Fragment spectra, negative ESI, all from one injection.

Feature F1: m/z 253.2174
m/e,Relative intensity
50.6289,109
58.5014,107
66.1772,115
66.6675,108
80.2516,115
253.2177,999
The ion is C16H29O2-. This scan alone may not settle the call. tR 11.5 min. Collision energy 77.

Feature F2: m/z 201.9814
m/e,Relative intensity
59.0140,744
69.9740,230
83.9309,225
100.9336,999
Likely inorganic or metal-containing ion. tR 11.5 min. Collision energy 77.

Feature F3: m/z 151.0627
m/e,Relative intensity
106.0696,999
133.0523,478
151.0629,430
Tentative composition C6H7N4O-. This scan alone may not settle the call. Much of the strong signal is not assigned to this ion. tR 11.5 min. Collision energy 77.

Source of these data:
Source: Escherichia coli
Acquired on: Thermo Orbitrap Exploris 240
Treatment: untreated growth control
Material: bacterial cell pellet
Time: 0 h
Strain: clinical isolate
Dataset: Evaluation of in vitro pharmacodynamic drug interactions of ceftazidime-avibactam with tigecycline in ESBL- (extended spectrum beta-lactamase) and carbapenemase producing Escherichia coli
